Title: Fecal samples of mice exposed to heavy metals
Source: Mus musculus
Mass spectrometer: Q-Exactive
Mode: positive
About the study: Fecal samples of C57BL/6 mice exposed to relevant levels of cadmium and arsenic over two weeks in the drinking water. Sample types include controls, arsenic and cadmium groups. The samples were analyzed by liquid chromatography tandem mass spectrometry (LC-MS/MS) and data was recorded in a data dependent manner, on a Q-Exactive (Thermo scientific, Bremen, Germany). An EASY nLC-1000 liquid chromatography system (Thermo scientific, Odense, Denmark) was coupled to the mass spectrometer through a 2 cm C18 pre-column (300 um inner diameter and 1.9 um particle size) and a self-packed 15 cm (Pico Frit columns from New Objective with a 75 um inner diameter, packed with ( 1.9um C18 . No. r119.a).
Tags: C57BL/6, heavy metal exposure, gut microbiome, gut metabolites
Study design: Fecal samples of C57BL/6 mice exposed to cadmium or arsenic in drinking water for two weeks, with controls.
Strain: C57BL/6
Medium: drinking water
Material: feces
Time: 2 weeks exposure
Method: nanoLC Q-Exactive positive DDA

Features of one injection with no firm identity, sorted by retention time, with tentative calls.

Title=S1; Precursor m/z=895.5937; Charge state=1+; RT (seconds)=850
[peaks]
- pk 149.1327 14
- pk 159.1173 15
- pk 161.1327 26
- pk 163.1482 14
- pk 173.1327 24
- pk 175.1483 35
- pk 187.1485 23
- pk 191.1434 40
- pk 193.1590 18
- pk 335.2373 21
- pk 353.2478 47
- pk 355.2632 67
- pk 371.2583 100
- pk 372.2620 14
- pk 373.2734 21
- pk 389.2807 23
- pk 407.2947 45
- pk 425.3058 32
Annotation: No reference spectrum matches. No confident formula. Fragments with one fitting formula: 173.1327 C13H17+, 163.1482 C12H19+, 161.1327 C12H17+, 159.1173 C12H15+, 149.1327 C11H17+.

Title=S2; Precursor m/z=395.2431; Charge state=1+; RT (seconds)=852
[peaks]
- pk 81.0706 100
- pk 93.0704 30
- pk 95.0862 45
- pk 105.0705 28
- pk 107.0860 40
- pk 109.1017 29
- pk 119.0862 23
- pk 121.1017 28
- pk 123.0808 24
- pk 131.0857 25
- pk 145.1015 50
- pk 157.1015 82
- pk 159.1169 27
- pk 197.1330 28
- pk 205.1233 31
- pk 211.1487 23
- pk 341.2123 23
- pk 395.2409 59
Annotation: Ion C20H36NaO6+, likely [M+Na]+ of C20H36O6; structure open. Confidence 0.80.
Annotated peaks: 395.2409 = C20H36NaO6+ precursor; 211.1487 = C16H19+; 205.1233 = C13H17O2+; 197.1330 = C15H17+; 159.1169 = C12H15+; 157.1015 = C12H13+; 145.1015 = C11H13+; 131.0857 = C10H11+; 123.0808 = C8H11O+; 121.1017 = C9H13+; 119.0862 = C9H11+; 109.1017 = C8H13+; 107.0860 = C8H11+; 105.0705 = C8H9+; 95.0862 = C7H11+; 93.0704 = C7H9+; 81.0706 = C6H9+

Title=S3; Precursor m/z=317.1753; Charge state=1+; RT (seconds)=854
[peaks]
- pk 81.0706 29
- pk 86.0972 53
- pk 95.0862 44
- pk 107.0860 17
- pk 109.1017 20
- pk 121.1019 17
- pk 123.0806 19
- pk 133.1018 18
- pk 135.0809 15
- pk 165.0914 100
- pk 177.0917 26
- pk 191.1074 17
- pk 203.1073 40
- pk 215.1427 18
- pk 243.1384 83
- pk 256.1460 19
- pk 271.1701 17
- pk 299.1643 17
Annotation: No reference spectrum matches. No confident formula. Neutral losses: CH2O2 to 271.1701. Fragments with one fitting formula: 133.1018 C10H13+, 121.1019 C9H13+, 109.1017 C8H13+, 107.0860 C8H11+, 95.0862 C7H11+, 86.0972 C5H12N+, 81.0706 C6H9+. Possible markers: 86.0972 (leucine or isoleucine immonium).

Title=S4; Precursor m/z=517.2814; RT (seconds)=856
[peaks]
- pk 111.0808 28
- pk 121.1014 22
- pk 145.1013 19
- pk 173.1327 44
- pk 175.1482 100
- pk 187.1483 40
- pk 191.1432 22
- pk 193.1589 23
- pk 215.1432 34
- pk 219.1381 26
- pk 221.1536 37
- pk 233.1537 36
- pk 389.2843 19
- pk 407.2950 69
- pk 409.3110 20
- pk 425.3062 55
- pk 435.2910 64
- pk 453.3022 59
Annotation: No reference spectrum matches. Ranked ion formulas (unconfirmed): C29H41O8+ (score 0.54, explains 100%). If right, neutral C29H40O8, [M+H]+. Assuming C29H41O8+: main product ions: 233.1537 C15H21O2+, 221.1536 C14H21O2+, 219.1381 C14H19O2+, 215.1432 C15H19O+, 193.1589 C13H21O+, 191.1432 C13H19O+, 187.1483 C14H19+, 175.1482 C13H19+, 173.1327 C13H17+, 145.1013 C11H13+, 121.1014 C9H13+, 111.0808 C7H11O+.

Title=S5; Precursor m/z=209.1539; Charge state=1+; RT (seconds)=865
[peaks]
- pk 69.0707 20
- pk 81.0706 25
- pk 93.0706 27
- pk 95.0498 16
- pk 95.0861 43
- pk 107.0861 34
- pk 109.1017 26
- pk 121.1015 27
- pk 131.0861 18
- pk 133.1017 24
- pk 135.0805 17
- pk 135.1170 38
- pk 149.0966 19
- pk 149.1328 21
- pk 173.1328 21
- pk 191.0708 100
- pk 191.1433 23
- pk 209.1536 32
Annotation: Composition C13H21O2+; not identified further. Confidence 1.00.
Annotated peaks: 209.1536 = C13H21O2+ precursor; 191.1433 = C13H19O+; 173.1328 = C13H17+; 149.1328 = C11H17+; 149.0966 = C10H13O+; 135.1170 = C10H15+; 135.0805 = C9H11O+; 133.1017 = C10H13+; 131.0861 = C10H11+; 121.1015 = C9H13+; 109.1017 = C8H13+; 107.0861 = C8H11+; 95.0861 = C7H11+; 95.0498 = C6H7O+; 93.0706 = C7H9+; 81.0706 = C6H9+; 69.0707 = C5H9+

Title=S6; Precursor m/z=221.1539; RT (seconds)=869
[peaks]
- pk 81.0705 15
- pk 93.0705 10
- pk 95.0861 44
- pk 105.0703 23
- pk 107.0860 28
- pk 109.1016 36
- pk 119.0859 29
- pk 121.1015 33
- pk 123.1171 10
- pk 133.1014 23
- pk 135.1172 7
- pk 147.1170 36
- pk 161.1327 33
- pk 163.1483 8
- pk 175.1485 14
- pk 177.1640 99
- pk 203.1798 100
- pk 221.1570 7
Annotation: Composition C14H21O2+; not identified further. Confidence 1.00.
Annotated peaks: 221.1570 = C14H21O2+ precursor; 177.1640 = C13H21+; 175.1485 = C13H19+; 163.1483 = C12H19+; 161.1327 = C12H17+; 147.1170 = C11H15+; 135.1172 = C10H15+; 133.1014 = C10H13+; 123.1171 = C9H15+; 121.1015 = C9H13+; 119.0859 = C9H11+; 109.1016 = C8H13+; 107.0860 = C8H11+; 105.0703 = C8H9+; 95.0861 = C7H11+; 93.0705 = C7H9+; 81.0705 = C6H9+

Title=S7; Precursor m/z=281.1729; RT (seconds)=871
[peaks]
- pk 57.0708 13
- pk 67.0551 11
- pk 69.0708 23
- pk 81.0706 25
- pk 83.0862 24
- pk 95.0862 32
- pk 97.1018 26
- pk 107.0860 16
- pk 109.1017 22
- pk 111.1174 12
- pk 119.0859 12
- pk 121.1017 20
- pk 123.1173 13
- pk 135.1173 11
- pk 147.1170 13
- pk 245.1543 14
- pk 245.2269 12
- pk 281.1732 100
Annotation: Ion formula probably C14H26NaO4+. Confidence 0.76.
Annotated peaks: 281.1732 = C14H26NaO4+ precursor; 147.1170 = C11H15+; 135.1173 = C10H15+; 123.1173 = C9H15+; 121.1017 = C9H13+; 119.0859 = C9H11+; 111.1174 = C8H15+; 109.1017 = C8H13+; 107.0860 = C8H11+; 97.1018 = C7H13+; 95.0862 = C7H11+; 83.0862 = C6H11+; 81.0706 = C6H9+; 69.0708 = C5H9+; 67.0551 = C5H7+; 57.0708 = C4H9+

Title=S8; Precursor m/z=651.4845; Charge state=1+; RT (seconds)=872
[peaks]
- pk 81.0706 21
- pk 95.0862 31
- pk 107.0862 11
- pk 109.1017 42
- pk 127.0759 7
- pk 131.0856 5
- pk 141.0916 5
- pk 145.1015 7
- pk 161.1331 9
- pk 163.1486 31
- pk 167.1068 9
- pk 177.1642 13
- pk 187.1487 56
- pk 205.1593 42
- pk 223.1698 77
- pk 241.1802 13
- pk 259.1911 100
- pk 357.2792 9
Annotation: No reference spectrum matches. Ranked ion formulas (unconfirmed): C38H67O8+ (score 0.85, explains 100%). If right, neutral C38H66O8, [M+H]+. Assuming C38H67O8+: assigned ions: 357.2792 C24H37O2+, 259.1911 C14H27O4+, 241.1802 C14H25O3+, 223.1698 C14H23O2+, 205.1593 C14H21O+, 187.1487 C14H19+, 177.1642 C13H21+, 167.1068 C10H15O2+, 163.1486 C12H19+, 161.1331 C12H17+, 145.1015 C11H13+, 141.0916 C8H13O2+, 131.0856 C10H11+, 127.0759 C7H11O2+, 109.1017 C8H13+, 107.0862 C8H11+, 95.0862 C7H11+, 81.0706 C6H9+.

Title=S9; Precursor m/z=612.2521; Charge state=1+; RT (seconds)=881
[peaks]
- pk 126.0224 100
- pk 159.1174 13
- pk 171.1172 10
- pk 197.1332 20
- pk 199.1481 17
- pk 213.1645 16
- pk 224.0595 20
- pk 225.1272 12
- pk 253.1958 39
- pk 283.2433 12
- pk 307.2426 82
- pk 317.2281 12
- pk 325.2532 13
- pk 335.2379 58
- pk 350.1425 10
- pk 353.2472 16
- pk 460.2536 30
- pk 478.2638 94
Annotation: Ion C26H46NO11S2+, likely [M+H]+ of C26H45NO11S2; structure open. Likely class: Steroids and steroid derivatives. Confidence 0.83.
Annotated peaks: 335.2379 = C24H31O+; 325.2532 = C23H33O+; 317.2281 = C24H29+; 307.2426 = C23H31+; 283.2433 = C21H31+; 253.1958 = C19H25+; 224.0595 = C7H14NO5S+; 213.1645 = C16H21+; 199.1481 = C15H19+; 197.1332 = C15H17+; 171.1172 = C13H15+; 159.1174 = C12H15+; 126.0224 = C2H8NO3S+

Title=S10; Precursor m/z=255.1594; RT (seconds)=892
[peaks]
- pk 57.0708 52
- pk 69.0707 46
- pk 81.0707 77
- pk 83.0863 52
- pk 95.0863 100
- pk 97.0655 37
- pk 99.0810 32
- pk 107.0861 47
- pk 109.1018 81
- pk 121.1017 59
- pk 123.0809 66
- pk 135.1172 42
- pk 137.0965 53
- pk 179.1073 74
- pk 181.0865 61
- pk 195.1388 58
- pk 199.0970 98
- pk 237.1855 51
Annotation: Composition C14H23O4+; not identified further. A better scan would help confirm this. Confidence 0.98.
Annotated peaks: 199.0970 = C10H15O4+; 195.1388 = C12H19O2+; 181.0865 = C10H13O3+; 179.1073 = C11H15O2+; 137.0965 = C9H13O+; 135.1172 = C10H15+; 123.0809 = C8H11O+; 121.1017 = C9H13+; 109.1018 = C8H13+; 107.0861 = C8H11+; 99.0810 = C6H11O+; 97.0655 = C6H9O+; 95.0863 = C7H11+; 83.0863 = C6H11+; 81.0707 = C6H9+; 69.0707 = C5H9+; 57.0708 = C4H9+

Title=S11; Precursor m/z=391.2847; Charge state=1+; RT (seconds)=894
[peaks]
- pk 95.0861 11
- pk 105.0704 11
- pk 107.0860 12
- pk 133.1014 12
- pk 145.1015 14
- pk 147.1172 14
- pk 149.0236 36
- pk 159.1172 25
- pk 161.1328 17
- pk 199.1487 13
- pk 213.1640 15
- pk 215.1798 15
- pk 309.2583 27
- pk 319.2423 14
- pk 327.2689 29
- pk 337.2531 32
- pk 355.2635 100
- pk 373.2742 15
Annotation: Likely 12-Ketolithocholic acid, CC(CCC(=O)O)C1CCC2C3CCC4CC(O)CCC4(C)C3CC(=O)C12C or a close isomer (C24H38O4, [M+H]+). Confidence 0.74.
Annotated peaks: 373.2742 = C24H37O3+; 355.2635 = C24H35O2+; 337.2531 = C24H33O+; 327.2689 = C23H35O+; 319.2423 = C24H31+; 309.2583 = C23H33+; 215.1798 = C16H23+; 213.1640 = C16H21+; 199.1487 = C15H19+; 161.1328 = C12H17+; 159.1172 = C12H15+; 149.0236 = C8H5O3+; 147.1172 = C11H15+; 145.1015 = C11H13+; 133.1014 = C10H13+; 107.0860 = C8H11+; 105.0704 = C8H9+; 95.0861 = C7H11+
Chance of each structure for C24H38O4 [M+H]+: 12-Ketolithocholic acid, CC(CCC(=O)O)C1CCC2C3CCC4CC(O)CCC4(C)C3CC(=O)C12C, p=0.28; 3beta-Hydroxy-11-oxo-5beta-cholan-24-oic Acid, CC(CCC(=O)O)C1CCC2C3CCC4CC(O)CCC4(C)C3C(=O)CC12C, p=0.12; 3alpha,7beta-Dihydroxy-5beta-chol-22-en-24-oic Acid, CC(C=CC(=O)O)C1CCC2C3C(O)CC4CC(O)CCC4(C)C3CCC12C, p=0.06; 7beta-Hydroxy-12-oxo-5beta-cholan-24-oic Acid, CC(CCC(=O)O)C1CCC2C3C(O)CC4CCCCC4(C)C3CC(=O)C12C, p=0.05; none of these, p=0.49

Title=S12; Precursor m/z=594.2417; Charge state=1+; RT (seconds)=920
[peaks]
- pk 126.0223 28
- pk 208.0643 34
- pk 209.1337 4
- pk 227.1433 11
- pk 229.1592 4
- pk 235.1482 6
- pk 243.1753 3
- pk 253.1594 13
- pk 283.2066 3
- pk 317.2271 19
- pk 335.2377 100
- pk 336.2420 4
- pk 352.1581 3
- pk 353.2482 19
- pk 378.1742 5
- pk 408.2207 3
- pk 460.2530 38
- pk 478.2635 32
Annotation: Ion C26H44NO10S2+, likely [M+H]+ of C26H43NO10S2; structure open. Confidence 0.82.
Annotated peaks: 460.2530 = C23H40O7S+•; 378.1742 = C20H28NO4S+; 353.2482 = C24H33O2+; 335.2377 = C24H31O+; 317.2271 = C24H29+; 253.1594 = C18H21O+; 235.1482 = C18H19+; 229.1592 = C16H21O+; 227.1433 = C16H19O+; 209.1337 = C16H17+; 208.0643 = C7H14NO4S+; 126.0223 = C2H8NO3S+
Chance of each structure for C26H43NO10S2 [M+H]+: CC(CCC(=O)NCCS(=O)(=O)O)C1CCC2C3C(OS(=O)(=O)O)CC4CC(=O)CCC4(C)C3CC(O)C12C (in silico), p=0.10; CC(CCC(=O)NCCS(=O)(=O)O)C1CCC2C3C(=O)CC4CC(OS(=O)(=O)O)CCC4(C)C3CC(O)C12C (in silico), p=0.04; CC(CCC(=O)NCCS(=O)(=O)O)C1CCC2C3C(O)CC4CC(=O)CCC4(C)C3CC(OS(=O)(=O)O)C12C (in silico), p=0.03; none of these, p=0.83

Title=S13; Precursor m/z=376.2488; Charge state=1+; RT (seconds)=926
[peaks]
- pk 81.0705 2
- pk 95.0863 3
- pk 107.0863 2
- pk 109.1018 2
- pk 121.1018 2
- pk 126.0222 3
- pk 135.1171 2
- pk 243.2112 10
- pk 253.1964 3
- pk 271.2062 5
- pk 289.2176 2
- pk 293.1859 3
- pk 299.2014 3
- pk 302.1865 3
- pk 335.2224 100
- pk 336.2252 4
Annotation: Ion formula probably C22H34NO4+. Confidence 0.76.
Annotated peaks: 335.2224 = C20H31O4+; 271.2062 = C19H27O+; 243.2112 = C18H27+

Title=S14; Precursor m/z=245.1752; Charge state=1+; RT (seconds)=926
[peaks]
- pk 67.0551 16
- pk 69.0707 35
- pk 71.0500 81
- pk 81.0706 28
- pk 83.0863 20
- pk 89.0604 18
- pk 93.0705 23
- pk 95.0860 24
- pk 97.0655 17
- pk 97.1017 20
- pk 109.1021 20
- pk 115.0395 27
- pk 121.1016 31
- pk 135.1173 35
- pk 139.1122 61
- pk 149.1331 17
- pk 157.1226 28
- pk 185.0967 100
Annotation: Ion C13H25O4+, likely [M+H]+ of C13H24O4; structure open. Confidence 0.98.
Annotated peaks: 157.1226 = C9H17O2+; 149.1331 = C11H17+; 139.1122 = C9H15O+; 135.1173 = C10H15+; 121.1016 = C9H13+; 115.0395 = C5H7O3+; 109.1021 = C8H13+; 97.1017 = C7H13+; 97.0655 = C6H9O+; 95.0860 = C7H11+; 93.0705 = C7H9+; 89.0604 = C4H9O2+; 83.0863 = C6H11+; 81.0706 = C6H9+; 71.0500 = C4H7O+; 69.0707 = C5H9+; 67.0551 = C5H7+

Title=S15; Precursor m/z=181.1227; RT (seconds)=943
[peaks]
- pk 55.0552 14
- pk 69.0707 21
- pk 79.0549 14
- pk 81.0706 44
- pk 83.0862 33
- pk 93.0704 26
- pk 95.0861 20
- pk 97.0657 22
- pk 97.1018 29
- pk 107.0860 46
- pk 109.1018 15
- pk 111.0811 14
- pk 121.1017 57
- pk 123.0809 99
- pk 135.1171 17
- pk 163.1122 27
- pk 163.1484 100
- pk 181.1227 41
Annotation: Composition C11H17O2+; not identified further. Confidence 1.00.
Annotated peaks: 181.1227 = C11H17O2+ precursor; 163.1122 = C11H15O+; 135.1171 = C10H15+; 123.0809 = C8H11O+; 121.1017 = C9H13+; 111.0811 = C7H11O+; 109.1018 = C8H13+; 107.0860 = C8H11+; 97.1018 = C7H13+; 97.0657 = C6H9O+; 95.0861 = C7H11+; 93.0704 = C7H9+; 83.0862 = C6H11+; 81.0706 = C6H9+; 79.0549 = C6H7+; 69.0707 = C5H9+; 55.0552 = C4H7+
